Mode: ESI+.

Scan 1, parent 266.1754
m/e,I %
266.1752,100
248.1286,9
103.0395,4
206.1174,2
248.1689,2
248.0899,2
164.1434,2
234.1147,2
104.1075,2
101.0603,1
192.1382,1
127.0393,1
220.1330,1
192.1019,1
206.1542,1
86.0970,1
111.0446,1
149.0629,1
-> Tentative composition C15H24NO3+. Elutes at 0.7 min.

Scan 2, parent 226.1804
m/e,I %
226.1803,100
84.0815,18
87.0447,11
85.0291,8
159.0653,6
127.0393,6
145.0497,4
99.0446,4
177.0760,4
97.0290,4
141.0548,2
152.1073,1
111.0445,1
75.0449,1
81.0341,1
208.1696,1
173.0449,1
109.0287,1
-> Ranked ion formulas (unconfirmed): C13H24NO2+ (score 0.85, explains 60%). Under C13H24NO2+: fragment formulas: 208.1696 C13H22NO+, 152.1073 C9H14NO+, 111.0445 C6H7O2+, 109.0287 C6H5O2+, 99.0446 C5H7O2+, 97.0290 C5H5O2+, 87.0447 C4H7O2+, 85.0291 C4H5O2+, 84.0815 C5H10N+, 81.0341 C5H5O+, 75.0449 C3H7O2+. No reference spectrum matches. Elutes at 0.7 min.

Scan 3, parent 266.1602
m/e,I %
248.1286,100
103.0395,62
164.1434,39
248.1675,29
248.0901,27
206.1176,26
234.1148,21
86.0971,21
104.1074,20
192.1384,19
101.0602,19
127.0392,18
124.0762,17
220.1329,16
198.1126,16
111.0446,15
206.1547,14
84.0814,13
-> Tentative composition C11H24NO6+. A better scan would help confirm this. Elutes at 0.6 min.

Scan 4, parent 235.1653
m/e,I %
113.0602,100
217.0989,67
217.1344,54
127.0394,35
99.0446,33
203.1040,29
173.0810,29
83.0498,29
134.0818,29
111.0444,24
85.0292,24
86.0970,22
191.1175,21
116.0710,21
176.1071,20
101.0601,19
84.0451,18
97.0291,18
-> By mass alone: 134.0818 C5H12NO3+, 116.0710 C5H10NO2+, 101.0601 C5H9O2+, 86.0970 C5H12N+. Formula: undetermined. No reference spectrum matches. Elutes at 0.6 min.

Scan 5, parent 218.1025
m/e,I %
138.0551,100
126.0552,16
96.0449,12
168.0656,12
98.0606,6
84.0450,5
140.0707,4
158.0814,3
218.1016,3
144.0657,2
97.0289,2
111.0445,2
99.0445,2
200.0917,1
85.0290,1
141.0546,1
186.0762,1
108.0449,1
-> Tentatively COC1C(CO)OC(O)C(NC(C)=O)C1O or a related isomer (C9H17NO6, [M+H-H2O]+). Class: Organooxygen compounds. (p = 0.50). Elutes at 0.9 min.
Peaks: 218.1016 = C9H16NO5+ precursor; 168.0656 = C8H10NO3+ (loss of CH6O2); 138.0551 = C7H8NO2+ (loss of C2H8O3); 126.0552 = C6H8NO2+ (loss of C3H8O3); 98.0606 = C5H8NO+; 96.0449 = C5H6NO+; 84.0450 = C4H6NO+
Structure candidates for C9H17NO6 [M+H-H2O]+, most likely first: COC1C(CO)OC(O)C(NC(C)=O)C1O 16%; COC1C(O)C(CO)OC(O)C1NC(C)=O 16%; COCC1OC(O)C(NC(C)=O)C(O)C1O 9%; Methyl 2-acetamido-2-deoxy-glucopyranoside, COC1OC(CO)C(O)C(O)C1NC(C)=O 7%; something else 52%

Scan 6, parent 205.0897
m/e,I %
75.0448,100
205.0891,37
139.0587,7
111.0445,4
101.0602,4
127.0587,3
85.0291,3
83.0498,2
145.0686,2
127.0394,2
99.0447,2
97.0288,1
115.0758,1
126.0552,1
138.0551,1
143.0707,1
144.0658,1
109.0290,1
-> Ranked ion formulas (unconfirmed): C9H17O3S+ (score 0.78, explains 85%). Under C9H17O3S+: fragments: 139.0587 C8H11S+, 111.0445 C6H7O2+, 75.0448 C3H7O2+. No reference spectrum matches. Elutes at 0.7 min.

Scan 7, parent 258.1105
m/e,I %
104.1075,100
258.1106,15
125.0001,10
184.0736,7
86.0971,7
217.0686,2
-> Ranked ion formulas (unconfirmed): C8H21NO6P+ (score 0.56, explains 93%); C10H21KNO4+ (score 0.13, explains 79%). Under C8H21NO6P+: assigned ions: 184.0736 C5H15NO4P+, 125.0001 C2H6O4P+, 104.1075 C5H14NO+, 86.0971 C5H12N+. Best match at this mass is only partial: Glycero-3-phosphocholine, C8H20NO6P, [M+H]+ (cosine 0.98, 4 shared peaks). Elutes at 0.7 min.

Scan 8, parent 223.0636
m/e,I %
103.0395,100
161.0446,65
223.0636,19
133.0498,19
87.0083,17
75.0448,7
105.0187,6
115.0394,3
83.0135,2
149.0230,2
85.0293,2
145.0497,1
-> By mass alone: 105.0187 C3H5O4+, 103.0395 C4H7O3+, 87.0083 C3H3O3+, 75.0448 C3H7O2+. Formula: undetermined. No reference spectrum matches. Elutes at 0.8 min.

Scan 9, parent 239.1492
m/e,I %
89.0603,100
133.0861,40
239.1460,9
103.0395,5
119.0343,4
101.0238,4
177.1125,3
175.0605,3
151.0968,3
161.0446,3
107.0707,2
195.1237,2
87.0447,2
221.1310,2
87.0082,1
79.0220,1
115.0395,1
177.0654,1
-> [M+H]+ of C10H22O6, probably pentaethylene glycol, OCCOCCOCCOCCOCCO. Class: Organooxygen compounds. (p = 0.84). Elutes at 0.7 min.
Peaks: 133.0861 = C6H13O3+; 119.0343 = C4H7O4+; 103.0395 = C4H7O3+; 89.0603 = C4H9O2+
Structure candidates for C10H22O6 [M+H]+, most likely first: pentaethylene glycol, OCCOCCOCCOCCOCCO 84%; something else 16%

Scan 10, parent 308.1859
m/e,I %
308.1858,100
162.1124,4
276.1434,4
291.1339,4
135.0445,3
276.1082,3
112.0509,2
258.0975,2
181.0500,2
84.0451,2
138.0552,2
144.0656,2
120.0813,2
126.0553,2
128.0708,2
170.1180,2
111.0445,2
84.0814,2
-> Tentative composition C17H26NO4+. A better scan would help confirm this. (p = 0.80). Elutes at 0.7 min.
Peaks: 308.1858 = C17H26NO4+ precursor; 181.0500 = C9H9O4+; 170.1180 = C9H16NO2+; 162.1124 = C7H16NO3+; 144.0656 = C6H10NO3+; 138.0552 = C7H8NO2+; 135.0445 = C8H7O2+; 128.0708 = C6H10NO2+; 126.0553 = C6H8NO2+; 120.0813 = C8H10N+; 111.0445 = C6H7O2+; 84.0814 = C5H10N+; 84.0451 = C4H6NO+

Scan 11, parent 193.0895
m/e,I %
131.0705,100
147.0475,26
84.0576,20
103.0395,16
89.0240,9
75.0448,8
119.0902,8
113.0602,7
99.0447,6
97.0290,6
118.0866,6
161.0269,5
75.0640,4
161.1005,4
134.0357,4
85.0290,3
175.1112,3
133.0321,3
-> Tentative composition C8H17O3S+. A better scan would help confirm this. (p = 0.78). Elutes at 0.9 min.
Peaks: 147.0475 = C6H11O2S+ (loss of C2H6O); 131.0705 = C6H11O3+ (loss of C2H6S); 119.0902 = C6H15S+ (loss of C2H2O3); 113.0602 = C6H9O2+ (loss of C2H8OS); 103.0395 = C4H7O3+ (loss of C4H10S); 99.0447 = C5H7O2+ (loss of C3H10OS); 97.0290 = C5H5O2+ (loss of C3H12OS); 89.0240 = C3H5O3+; 75.0448 = C3H7O2+

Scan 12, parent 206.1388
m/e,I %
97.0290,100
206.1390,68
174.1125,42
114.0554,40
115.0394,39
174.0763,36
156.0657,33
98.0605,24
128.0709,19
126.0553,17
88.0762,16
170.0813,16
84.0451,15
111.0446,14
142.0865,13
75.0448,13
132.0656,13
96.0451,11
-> Tentatively 4-(dimethylamino)-2-methoxy-6-methyloxane-3,5-diol, COC1OC(C)C(O)C(N(C)C)C1O or a related isomer (C9H19NO4, [M+H]+). (p = 0.50). Elutes at 0.8 min.
Peaks: 206.1390 = C9H20NO4+ precursor; 174.1125 = C8H16NO3+ (loss of CH4O); 142.0865 = C7H12NO2+ (loss of C2H8O2); 132.0656 = C5H10NO3+ (loss of C4H10O); 128.0709 = C6H10NO2+ (loss of C3H10O2); 126.0553 = C6H8NO2+ (loss of C3H12O2); 111.0446 = C6H7O2+ (loss of C3H13NO2); 98.0605 = C5H8NO+; 97.0290 = C5H5O2+; 96.0451 = C5H6NO+; 88.0762 = C4H10NO+; 84.0451 = C4H6NO+; 75.0448 = C3H7O2+
Structure candidates for C9H19NO4 [M+H]+, most likely first: 4-(dimethylamino)-2-methoxy-6-methyloxane-3,5-diol, COC1OC(C)C(O)C(N(C)C)C1O 17%; something else 83%

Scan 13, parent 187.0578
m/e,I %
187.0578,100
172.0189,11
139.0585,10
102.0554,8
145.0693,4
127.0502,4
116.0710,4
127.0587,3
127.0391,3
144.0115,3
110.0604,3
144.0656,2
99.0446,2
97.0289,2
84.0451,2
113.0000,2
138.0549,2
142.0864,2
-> Ion formula C6H12NaO5+; adduct and structure open. Elutes at 0.8 min.

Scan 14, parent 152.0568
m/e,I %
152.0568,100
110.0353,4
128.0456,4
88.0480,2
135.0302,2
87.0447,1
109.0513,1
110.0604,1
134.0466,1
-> Ion formula C5H6N5O+; adduct and structure open. A better scan would help confirm this. Elutes at 0.7 min.

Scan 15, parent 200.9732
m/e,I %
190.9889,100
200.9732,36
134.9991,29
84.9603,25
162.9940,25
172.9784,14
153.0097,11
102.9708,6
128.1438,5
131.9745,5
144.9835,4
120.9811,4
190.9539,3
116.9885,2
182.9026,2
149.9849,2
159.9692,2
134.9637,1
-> Likely calcium adduct ion: CaC8H3NO3+. (p = 0.93). Elutes at 0.5 min.

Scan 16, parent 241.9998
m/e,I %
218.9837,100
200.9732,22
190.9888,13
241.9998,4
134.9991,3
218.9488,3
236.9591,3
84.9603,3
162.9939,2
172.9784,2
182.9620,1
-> Reads as inorganic or metal-containing ion. (p = 0.80). Elutes at 0.5 min.

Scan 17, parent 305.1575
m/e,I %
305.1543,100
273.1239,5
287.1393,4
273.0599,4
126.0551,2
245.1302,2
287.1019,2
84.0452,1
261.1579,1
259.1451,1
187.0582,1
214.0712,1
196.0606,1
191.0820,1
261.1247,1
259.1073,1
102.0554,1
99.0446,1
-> By mass alone: 126.0551 C6H8NO2+, 102.0554 C4H8NO2+, 99.0446 C5H7O2+, 84.0452 C4H6NO+. Formula: undetermined. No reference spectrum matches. Elutes at 0.7 min.

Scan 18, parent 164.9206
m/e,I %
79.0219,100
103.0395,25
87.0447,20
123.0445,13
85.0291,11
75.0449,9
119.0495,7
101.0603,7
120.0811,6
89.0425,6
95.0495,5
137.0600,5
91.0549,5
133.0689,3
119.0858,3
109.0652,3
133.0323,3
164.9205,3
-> Formula: undetermined. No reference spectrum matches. Elutes at 0.6 min.

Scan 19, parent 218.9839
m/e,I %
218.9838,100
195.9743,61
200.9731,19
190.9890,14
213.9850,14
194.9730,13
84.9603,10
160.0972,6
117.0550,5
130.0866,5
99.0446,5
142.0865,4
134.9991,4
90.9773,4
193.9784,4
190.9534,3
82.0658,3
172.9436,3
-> Reads as inorganic or metal-containing ion. (p = 0.80). Elutes at 0.6 min.

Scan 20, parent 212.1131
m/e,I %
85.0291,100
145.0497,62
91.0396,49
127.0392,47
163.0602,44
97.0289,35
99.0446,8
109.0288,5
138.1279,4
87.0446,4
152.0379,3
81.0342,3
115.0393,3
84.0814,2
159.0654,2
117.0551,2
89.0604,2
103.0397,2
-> Tentatively Methyl beta-galactoside, COC1OC(CO)C(O)C(O)C1O or a related isomer (C7H14O6, [M+NH4]+). Class: Organooxygen compounds. (p = 0.51). Elutes at 0.7 min.
Peaks: 163.0602 = C6H11O5+ (loss of CH7NO); 145.0497 = C6H9O4+ (loss of CH9NO2); 127.0392 = C6H7O3+ (loss of CH11NO3); 109.0288 = C6H5O2+; 99.0446 = C5H7O2+; 97.0289 = C5H5O2+; 91.0396 = C3H7O3+; 85.0291 = C4H5O2+
Structure candidates for C7H14O6 [M+NH4]+, most likely first: Methyl beta-galactoside, COC1OC(CO)C(O)C(O)C1O 51%; 1-(5-hydroxy-4-methoxy-1,3-dioxan-2-yl)ethane-1,2-diol, COC1OC(C(O)CO)OCC1O 11%; something else 38%

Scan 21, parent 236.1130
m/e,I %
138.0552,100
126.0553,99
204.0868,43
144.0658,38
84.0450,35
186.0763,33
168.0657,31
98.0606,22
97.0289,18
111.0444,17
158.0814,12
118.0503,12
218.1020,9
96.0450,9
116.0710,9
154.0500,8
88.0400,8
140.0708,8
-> Likely Methyl 2-acetamido-2-deoxy-glucopyranoside, COC1OC(CO)C(O)C(O)C1NC(C)=O or a close isomer (C9H17NO6, [M+H]+). Class: Organooxygen compounds. (p = 0.76). Elutes at 0.9 min.
Peaks: 204.0868 = C8H14NO5+ (loss of CH4O); 186.0763 = C8H12NO4+ (loss of CH6O2); 168.0657 = C8H10NO3+ (loss of CH8O3); 158.0814 = C7H12NO3+ (loss of C2H6O3); 154.0500 = C7H8NO3+ (loss of C2H10O3); 144.0658 = C6H10NO3+ (loss of C3H8O3); 140.0708 = C7H10NO2+ (loss of C2H8O4); 138.0552 = C7H8NO2+ (loss of C2H10O4); 126.0553 = C6H8NO2+; 118.0503 = C4H8NO3+; 116.0710 = C5H10NO2+; 111.0444 = C6H7O2+; 98.0606 = C5H8NO+; 97.0289 = C5H5O2+; 96.0450 = C5H6NO+; 88.0400 = C3H6NO2+; 84.0450 = C4H6NO+

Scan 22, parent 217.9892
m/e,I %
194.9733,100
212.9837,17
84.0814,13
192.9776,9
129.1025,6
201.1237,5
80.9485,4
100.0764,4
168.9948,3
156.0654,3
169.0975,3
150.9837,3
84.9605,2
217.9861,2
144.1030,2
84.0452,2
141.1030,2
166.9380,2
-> Reads as inorganic or metal-containing ion. A better scan would help confirm this. (p = 0.78). Elutes at 0.6 min.

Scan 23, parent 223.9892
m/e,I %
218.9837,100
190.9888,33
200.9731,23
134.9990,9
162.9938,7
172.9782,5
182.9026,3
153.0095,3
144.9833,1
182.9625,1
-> Reads as metal adduct ion. (p = 0.58). Elutes at 0.5 min.

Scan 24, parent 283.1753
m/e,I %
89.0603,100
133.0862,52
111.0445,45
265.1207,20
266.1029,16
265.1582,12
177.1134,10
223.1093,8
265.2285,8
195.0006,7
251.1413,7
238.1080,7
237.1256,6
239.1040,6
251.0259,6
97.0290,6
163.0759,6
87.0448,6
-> Ranked ion formulas (unconfirmed): C12H27O7+ (score 0.67, explains 48%). If right, neutral C12H26O7, [M+H]+. Under C12H27O7+: peaks explained: 177.1134 C8H17O4+, 133.0862 C6H13O3+, 111.0445 C6H7O2+, 97.0290 C5H5O2+, 89.0603 C4H9O2+, 87.0448 C4H7O2+. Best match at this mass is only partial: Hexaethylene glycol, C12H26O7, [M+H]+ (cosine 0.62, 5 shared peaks). Elutes at 0.7 min.

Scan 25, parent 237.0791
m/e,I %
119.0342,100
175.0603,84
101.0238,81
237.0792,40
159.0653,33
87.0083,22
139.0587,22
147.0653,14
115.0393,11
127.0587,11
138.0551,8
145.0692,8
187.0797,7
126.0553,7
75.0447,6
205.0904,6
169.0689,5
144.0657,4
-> By mass alone: 119.0342 C4H7O4+, 115.0393 C5H7O3+, 101.0238 C4H5O3+, 87.0083 C3H3O3+, 75.0447 C3H7O2+. Formula: undetermined. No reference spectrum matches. Elutes at 0.8 min.

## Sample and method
Source given for the study: environmental samples
Mass spectrometer: Q Exactive
Preparation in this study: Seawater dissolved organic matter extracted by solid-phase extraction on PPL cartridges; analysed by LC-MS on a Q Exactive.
Sample: material: seawater dissolved organic matter; setting: California Current Ecosystem, open ocean; extract: solid-phase extraction, PPL cartridge
Project: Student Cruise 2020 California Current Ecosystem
